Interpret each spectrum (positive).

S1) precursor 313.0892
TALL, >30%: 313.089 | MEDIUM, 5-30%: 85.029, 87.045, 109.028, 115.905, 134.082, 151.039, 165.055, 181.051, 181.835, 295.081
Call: Ion formula probably C12H18NaO8+. This ion alone may not settle the call. Eluted at 0.5 min.
Peak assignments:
- 85.029 C4H5O2+
- 87.045 C4H7O2+
- 109.028 C6H5O2+
- 151.039 C8H7O3+ (loss of C4H11NaO5)
- 165.055 C9H9O3+ (loss of C3H9NaO5)
- 181.051 C9H9O4+ (loss of C3H9NaO4)
- 313.089 C12H18NaO8+ precursor

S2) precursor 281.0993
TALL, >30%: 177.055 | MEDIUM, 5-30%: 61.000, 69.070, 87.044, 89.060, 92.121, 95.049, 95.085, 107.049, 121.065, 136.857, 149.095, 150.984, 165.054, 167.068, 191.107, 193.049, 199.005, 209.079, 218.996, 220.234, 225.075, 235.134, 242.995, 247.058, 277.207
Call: Ion formula probably C12H18NaO6+. Eluted at 0.5 min.
Peak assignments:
- 69.070 C5H9+
- 87.044 C4H7O2+ (loss of C8H11NaO4)
- 89.060 C4H9O2+ (loss of C8H9NaO4)
- 95.049 C6H7O+ (loss of C6H11NaO5)
- 95.085 C7H11+ (loss of C5H7NaO6)
- 107.049 C7H7O+ (loss of C5H11NaO5)
- 121.065 C8H9O+ (loss of C4H9NaO5)
- 167.068 C7H12NaO3+ (loss of C5H6O3)
- 177.055 C10H9O3+ (loss of C2H9NaO3)
- 193.049 C10H9O4+ (loss of C2H9NaO2)
- 209.079 C9H14NaO4+ (loss of C3H4O2)

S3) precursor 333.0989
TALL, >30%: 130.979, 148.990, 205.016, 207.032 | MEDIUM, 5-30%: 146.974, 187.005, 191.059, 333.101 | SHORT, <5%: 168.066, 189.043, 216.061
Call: Ion formula probably C13H18N4NaO3S+. This ion alone may not settle the call. Eluted at 0.6 min.
Peak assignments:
- 187.005 C6H4N4NaS+ (loss of C7H14O3)
- 191.059 C5H11N4O2S+ (loss of C8H7NaO)
- 205.016 C6H6N4NaOS+ (loss of C7H12O2)
- 207.032 C6H8N4NaOS+ (loss of C7H10O2)
- 333.101 C13H18N4NaO3S+ precursor

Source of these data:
Instrument: Q Exactive
Study design: Study assesses how swabs used for collecting fecal samples affect LC-MS metabolomics. Swab types S1, S2 and S3 were extracted with water, ethanol or methanol at different concentrations, alongside swab-free blanks and fecal dilution series.
Run type: blank
Method: C18 RP-UHPLC Q Exactive positive
Study: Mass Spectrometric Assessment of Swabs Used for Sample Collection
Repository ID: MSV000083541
